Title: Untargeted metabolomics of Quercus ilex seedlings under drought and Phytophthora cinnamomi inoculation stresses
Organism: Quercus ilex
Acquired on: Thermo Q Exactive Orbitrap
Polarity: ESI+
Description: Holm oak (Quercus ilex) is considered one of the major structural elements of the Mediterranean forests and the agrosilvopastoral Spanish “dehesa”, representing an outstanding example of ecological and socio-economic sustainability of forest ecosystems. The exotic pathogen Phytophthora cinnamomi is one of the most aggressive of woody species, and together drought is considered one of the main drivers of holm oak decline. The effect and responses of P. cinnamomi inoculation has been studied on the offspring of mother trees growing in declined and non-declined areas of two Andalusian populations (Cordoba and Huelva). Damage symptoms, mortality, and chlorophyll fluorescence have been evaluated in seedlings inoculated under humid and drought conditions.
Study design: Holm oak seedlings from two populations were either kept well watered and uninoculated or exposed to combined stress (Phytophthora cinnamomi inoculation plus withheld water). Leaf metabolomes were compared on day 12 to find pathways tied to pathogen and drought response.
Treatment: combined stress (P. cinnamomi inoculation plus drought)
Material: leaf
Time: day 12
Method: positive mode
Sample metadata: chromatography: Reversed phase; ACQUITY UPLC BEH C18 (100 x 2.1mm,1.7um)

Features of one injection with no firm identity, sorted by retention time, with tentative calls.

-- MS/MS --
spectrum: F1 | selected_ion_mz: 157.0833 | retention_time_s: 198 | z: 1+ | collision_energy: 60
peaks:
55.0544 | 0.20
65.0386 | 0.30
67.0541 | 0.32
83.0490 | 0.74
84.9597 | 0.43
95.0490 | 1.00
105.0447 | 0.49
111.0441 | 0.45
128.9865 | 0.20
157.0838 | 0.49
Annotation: By mass alone: 111.0441 C6H7O2+, 83.0490 C5H7O+. Formula: undetermined. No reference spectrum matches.

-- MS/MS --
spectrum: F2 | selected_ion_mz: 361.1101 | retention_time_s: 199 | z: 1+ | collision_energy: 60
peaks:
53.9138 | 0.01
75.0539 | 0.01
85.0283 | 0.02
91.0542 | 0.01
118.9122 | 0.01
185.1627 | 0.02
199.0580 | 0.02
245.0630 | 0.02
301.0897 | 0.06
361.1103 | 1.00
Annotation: Ion formula probably C13H22NaO10+. (p = 0.83).
Assigned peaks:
- 361.1103 = C13H22NaO10+ precursor
- 301.0897 = C11H18NaO8+ loss of C2H4O2
- 245.0630 = C8H14NaO7+ loss of C5H8O3
- 199.0580 = C7H12NaO5+ loss of C6H10O5
- 91.0542 = C7H7+
- 85.0283 = C4H5O2+
Candidates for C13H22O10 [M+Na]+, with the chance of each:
- CC(=O)OCC(COC1OC(CO)C(O)C(O)C1O)OC(C)=O 0.11
- other 0.89

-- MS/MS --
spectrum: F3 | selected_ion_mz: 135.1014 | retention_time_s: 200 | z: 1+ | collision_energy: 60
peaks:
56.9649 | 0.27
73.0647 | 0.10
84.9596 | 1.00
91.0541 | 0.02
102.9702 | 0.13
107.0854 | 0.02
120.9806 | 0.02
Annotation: Ion formula probably C6H15O3+. Much of the strong signal is not assigned to this ion. The spectrum may be mixed.

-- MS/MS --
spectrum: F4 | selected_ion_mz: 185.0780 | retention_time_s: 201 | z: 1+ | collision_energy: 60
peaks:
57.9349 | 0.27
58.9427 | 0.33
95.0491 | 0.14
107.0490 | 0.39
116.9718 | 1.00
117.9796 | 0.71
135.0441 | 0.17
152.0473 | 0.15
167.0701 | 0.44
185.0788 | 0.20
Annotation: Ion formula probably C7H14NaO4+. This spectrum alone may not be enough to confirm it. Much of the strong signal is not assigned to this ion.

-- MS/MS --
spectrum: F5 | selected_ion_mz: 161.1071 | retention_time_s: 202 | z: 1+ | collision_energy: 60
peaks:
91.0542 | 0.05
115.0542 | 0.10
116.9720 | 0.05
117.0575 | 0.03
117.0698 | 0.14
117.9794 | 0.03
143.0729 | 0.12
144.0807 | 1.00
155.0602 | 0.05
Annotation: [M+H]+ of C10H12N2, probably Tryptamine, NCCc1c[nH]c2ccccc12. (p = 0.81).
Assigned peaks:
- 144.0807 = C10H10N+ loss of NH3
- 143.0729 = C10H9N+•
- 117.0698 = C9H9+ loss of CH4N2
- 115.0542 = C9H7+ loss of CH6N2
- 91.0542 = C7H7+ loss of C3H6N2
Candidates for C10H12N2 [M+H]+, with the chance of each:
- Tryptamine, NCCc1c[nH]c2ccccc12 0.81
- other 0.19

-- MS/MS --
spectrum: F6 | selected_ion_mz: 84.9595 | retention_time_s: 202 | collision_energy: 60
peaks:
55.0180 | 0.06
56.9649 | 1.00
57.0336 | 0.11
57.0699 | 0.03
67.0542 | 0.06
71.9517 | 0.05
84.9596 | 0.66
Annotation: Reads as inorganic or metal-containing ion. (p = 0.80)

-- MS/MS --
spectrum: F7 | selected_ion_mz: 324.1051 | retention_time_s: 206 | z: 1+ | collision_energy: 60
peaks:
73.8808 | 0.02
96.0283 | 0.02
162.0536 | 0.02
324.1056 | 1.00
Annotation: Composition C13H19NNaO7+; not identified further. This ion alone may not settle the call.

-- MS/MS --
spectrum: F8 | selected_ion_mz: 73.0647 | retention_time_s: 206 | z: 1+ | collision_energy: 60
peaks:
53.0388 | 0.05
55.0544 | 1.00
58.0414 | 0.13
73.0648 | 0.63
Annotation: Likely formula C4H8O ([M+H]+, ion C4H9O+). Class: Organooxygen compounds. (p = 0.95).
Assigned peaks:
- 73.0648 = C4H9O+ precursor
- 55.0544 = C4H7+ loss of H2O
Candidates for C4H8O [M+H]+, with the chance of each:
- Butanone, CCC(C)=O 0.30
- 2-methylpropanal, CC(C)C=O 0.11
- other 0.59

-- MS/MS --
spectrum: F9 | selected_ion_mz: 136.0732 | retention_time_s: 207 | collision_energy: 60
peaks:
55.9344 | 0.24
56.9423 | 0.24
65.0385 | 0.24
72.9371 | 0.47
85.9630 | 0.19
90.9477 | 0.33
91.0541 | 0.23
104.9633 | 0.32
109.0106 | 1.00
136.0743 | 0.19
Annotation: Composition C6H11NNaO+; not identified further. This ion alone may not settle the call.

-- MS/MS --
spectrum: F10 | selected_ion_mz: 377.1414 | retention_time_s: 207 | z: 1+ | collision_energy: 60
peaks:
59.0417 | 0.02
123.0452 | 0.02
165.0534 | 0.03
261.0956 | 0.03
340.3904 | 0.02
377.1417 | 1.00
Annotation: Composition C14H26NaO10+; not identified further. A better scan would help confirm this.

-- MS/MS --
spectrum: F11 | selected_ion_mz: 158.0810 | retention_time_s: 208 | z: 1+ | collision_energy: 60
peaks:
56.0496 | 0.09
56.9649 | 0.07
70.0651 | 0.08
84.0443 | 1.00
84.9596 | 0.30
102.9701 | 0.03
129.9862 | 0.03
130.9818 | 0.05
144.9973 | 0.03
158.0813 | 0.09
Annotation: Likely formula C7H11NO3 ([M+H]+, ion C7H12NO3+). (p = 0.78).
Assigned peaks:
- 158.0813 = C7H12NO3+ precursor
- 84.0443 = C4H6NO+ loss of C3H6O2
- 70.0651 = C4H8N+ loss of C3H4O3
- 56.0496 = C3H6N+ loss of C4H6O3

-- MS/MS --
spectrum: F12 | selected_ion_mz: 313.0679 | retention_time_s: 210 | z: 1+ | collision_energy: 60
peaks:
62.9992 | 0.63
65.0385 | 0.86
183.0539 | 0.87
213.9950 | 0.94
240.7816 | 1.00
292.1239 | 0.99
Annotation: Composition C15H14NaO6+; not identified further. This ion alone may not settle the call. Much of the strong signal is not assigned to this ion.

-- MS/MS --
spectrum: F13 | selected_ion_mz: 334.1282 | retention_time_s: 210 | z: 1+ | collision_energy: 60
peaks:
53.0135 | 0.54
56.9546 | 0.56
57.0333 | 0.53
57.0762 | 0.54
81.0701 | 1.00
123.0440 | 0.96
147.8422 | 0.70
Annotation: Ion formula probably C17H20NO6+. A better scan would help confirm this. (p = 0.69).
Assigned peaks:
- 123.0440 = C7H7O2+
- 81.0701 = C6H9+
- 57.0333 = C3H5O+

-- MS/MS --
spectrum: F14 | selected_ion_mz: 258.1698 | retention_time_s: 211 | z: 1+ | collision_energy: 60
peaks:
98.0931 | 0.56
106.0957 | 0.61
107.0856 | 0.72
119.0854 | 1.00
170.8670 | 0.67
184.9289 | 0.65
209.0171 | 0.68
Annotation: Ion formula probably C13H24NO4+. Much of the strong signal is not assigned to this ion.

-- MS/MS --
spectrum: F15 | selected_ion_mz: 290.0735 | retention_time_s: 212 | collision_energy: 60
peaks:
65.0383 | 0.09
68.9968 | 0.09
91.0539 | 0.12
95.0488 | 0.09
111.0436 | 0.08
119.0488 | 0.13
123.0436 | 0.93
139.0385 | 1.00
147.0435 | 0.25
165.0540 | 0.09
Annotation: Likely formula C15H12O6 ([M+H]+, ion C15H13O6+). The selected precursor is its M+1 isotope peak. (p = 0.79)
